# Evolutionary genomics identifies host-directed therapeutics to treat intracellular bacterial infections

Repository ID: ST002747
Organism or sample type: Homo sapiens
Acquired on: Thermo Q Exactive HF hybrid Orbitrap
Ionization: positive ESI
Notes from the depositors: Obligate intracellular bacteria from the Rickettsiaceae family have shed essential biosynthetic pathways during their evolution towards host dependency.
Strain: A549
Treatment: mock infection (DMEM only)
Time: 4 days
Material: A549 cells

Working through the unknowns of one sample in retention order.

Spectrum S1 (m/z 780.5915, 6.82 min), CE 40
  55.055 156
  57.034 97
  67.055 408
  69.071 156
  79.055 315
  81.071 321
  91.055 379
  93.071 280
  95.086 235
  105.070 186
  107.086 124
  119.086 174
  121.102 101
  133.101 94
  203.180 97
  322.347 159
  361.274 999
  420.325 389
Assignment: The ion is C45H83NO7P+. Class: Glycerophospholipids. (p = 1.00).
Annotated peaks: 420.325: C26H44O4+• | 203.180: C15H23+ | 133.101: C10H13+ | 121.102: C9H13+ | 119.086: C9H11+ | 107.086: C8H11+ | 105.070: C8H9+ | 95.086: C7H11+ | 93.071: C7H9+ | 91.055: C7H7+ | 81.071: C6H9+ | 79.055: C6H7+ | 69.071: C5H9+ | 67.055: C5H7+ | 57.034: C3H5O+ | 55.055: C4H7+

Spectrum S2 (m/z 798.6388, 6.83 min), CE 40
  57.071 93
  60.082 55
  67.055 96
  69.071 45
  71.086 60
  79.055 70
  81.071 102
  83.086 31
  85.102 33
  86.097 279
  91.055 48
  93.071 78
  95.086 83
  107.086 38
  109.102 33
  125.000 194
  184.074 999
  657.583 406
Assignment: Tentatively the lipid PC O-38:3 (C46H88NO7P, [M+H]+). A better scan would help confirm this. (p = 0.68) The spectrum may be mixed.
Annotated peaks: 184.074: C5H15NO4P+ | 125.000: C2H6O4P+ | 95.086: C7H11+ | 93.071: C7H9+ | 91.055: C7H7+ | 86.097: C5H12N+ | 81.071: C6H9+ | 79.055: C6H7+ | 71.086: C5H11+ | 69.071: C5H9+ | 67.055: C5H7+ | 60.082: C3H10N+ | 57.071: C4H9+

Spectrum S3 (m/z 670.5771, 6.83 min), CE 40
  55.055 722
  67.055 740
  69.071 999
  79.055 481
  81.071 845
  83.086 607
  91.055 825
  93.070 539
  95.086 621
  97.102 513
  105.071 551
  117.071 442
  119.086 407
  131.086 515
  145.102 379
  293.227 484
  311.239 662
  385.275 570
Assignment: Best ion formula, uncertain: C43H76NO4+.
Annotated peaks: 385.275: C25H37O3+ | 311.239: C22H31O+ | 145.102: C11H13+ | 131.086: C10H11+ | 119.086: C9H11+ | 117.071: C9H9+ | 105.071: C8H9+ | 97.102: C7H13+ | 95.086: C7H11+ | 93.070: C7H9+ | 91.055: C7H7+ | 83.086: C6H11+ | 81.071: C6H9+ | 79.055: C6H7+ | 69.071: C5H9+ | 67.055: C5H7+ | 55.055: C4H7+

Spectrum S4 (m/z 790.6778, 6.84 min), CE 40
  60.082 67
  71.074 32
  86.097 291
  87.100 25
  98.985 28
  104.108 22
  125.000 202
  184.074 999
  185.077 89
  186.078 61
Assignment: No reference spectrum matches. No confident formula. By mass alone: 86.097 C5H12N+, 60.082 C3H10N+. The spectrum may be mixed.

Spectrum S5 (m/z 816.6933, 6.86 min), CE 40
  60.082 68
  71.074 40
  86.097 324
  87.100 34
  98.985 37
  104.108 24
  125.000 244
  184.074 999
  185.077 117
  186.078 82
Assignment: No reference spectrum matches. No confident formula. By mass alone: 86.097 C5H12N+, 60.082 C3H10N+. The spectrum may be mixed.

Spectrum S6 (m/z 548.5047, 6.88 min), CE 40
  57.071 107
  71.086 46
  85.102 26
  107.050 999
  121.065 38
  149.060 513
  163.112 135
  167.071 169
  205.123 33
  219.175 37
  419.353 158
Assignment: [M+NH4]+ of C35H62O3; probably Irganox 1076, CCCCCCCCCCCCCCCCCCOC(=O)CCc1cc(C(C)(C)C)c(O)c(C(C)(C)C)c1 or a near isomer. Class: Fatty Acyls. (p = 0.83).
Annotated peaks: 167.071: C9H11O3+ | 163.112: C11H15O+ | 149.060: C9H9O2+ | 107.050: C7H7O+ | 71.086: C5H11+ | 57.071: C4H9+
Ranked candidates for C35H62O3 [M+NH4]+: Irganox 1076, CCCCCCCCCCCCCCCCCCOC(=O)CCc1cc(C(C)(C)C)c(O)c(C(C)(C)C)c1: 83% | not listed: 17%

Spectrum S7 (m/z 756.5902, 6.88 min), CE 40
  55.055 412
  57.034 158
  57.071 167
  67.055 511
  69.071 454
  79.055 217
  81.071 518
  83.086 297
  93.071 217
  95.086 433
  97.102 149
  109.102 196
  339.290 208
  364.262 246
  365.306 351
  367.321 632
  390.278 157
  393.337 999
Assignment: The ion is C43H83NO7P+. (p = 0.97).
Annotated peaks: 390.278: C20H41NO4P+ | 339.290: C21H39O3+ | 109.102: C8H13+ | 97.102: C7H13+ | 95.086: C7H11+ | 93.071: C7H9+ | 83.086: C6H11+ | 81.071: C6H9+ | 79.055: C6H7+ | 69.071: C5H9+ | 67.055: C5H7+ | 57.071: C4H9+ | 57.034: C3H5O+ | 55.055: C4H7+

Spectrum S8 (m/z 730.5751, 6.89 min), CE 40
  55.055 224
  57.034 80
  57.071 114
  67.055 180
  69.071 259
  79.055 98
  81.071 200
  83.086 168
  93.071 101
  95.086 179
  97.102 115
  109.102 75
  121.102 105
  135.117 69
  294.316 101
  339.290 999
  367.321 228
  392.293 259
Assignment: The ion is C41H81NO7P+. Class: Glycerophospholipids. (p = 1.00).
Annotated peaks: 135.117: C10H15+ | 121.102: C9H13+ | 109.102: C8H13+ | 97.102: C7H13+ | 95.086: C7H11+ | 93.071: C7H9+ | 83.086: C6H11+ | 81.071: C6H9+ | 79.055: C6H7+ | 69.071: C5H9+ | 67.055: C5H7+ | 57.071: C4H9+ | 57.034: C3H5O+ | 55.055: C4H7+

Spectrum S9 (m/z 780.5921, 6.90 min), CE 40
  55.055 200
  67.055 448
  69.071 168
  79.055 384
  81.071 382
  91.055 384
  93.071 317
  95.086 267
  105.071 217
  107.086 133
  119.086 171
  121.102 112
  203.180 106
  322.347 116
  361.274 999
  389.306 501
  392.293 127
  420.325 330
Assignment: The ion is C45H83NO7P+. Class: Glycerophospholipids. (p = 1.00).
Annotated peaks: 420.325: C26H44O4+• | 392.293: C24H40O4+• | 203.180: C15H23+ | 121.102: C9H13+ | 119.086: C9H11+ | 107.086: C8H11+ | 105.071: C8H9+ | 95.086: C7H11+ | 93.071: C7H9+ | 91.055: C7H7+ | 81.071: C6H9+ | 79.055: C6H7+ | 69.071: C5H9+ | 67.055: C5H7+ | 55.055: C4H7+

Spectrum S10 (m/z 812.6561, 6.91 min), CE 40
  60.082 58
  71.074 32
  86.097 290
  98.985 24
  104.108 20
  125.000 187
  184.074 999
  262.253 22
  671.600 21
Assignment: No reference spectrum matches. No confident formula. By mass alone: 86.097 C5H12N+, 60.082 C3H10N+.

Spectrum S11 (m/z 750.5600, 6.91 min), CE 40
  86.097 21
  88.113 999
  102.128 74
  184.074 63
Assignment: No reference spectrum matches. No confident formula. By mass alone: 102.128 C6H16N+, 88.113 C5H14N+.

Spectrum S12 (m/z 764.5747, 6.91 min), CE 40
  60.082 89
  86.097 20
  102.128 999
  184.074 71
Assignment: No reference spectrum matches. No confident formula. By mass alone: 102.128 C6H16N+, 60.082 C3H10N+.

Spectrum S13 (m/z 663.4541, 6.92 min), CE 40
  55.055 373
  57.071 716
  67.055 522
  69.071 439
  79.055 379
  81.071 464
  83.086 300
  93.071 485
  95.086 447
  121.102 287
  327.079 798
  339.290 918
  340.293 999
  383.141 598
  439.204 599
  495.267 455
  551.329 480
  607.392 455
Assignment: Best ion formula, uncertain: C42H64O4P+. A better scan would help confirm this. (p = 0.72) The spectrum may be mixed.
Annotated peaks: 121.102: C9H13+ | 95.086: C7H11+ | 93.071: C7H9+ | 83.086: C6H11+ | 81.071: C6H9+ | 79.055: C6H7+ | 69.071: C5H9+ | 67.055: C5H7+ | 57.071: C4H9+ | 55.055: C4H7+

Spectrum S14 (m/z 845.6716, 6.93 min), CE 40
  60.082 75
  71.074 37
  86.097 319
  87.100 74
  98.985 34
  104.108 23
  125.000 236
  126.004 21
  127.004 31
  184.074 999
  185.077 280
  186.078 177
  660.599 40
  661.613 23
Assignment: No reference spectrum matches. No confident formula. By mass alone: 86.097 C5H12N+, 60.082 C3H10N+.

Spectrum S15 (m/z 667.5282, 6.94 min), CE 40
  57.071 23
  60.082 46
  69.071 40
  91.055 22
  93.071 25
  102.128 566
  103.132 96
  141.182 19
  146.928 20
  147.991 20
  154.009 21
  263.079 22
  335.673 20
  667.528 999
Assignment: Best ion formula, uncertain: C41H72NaO5+. A better scan would help confirm this.
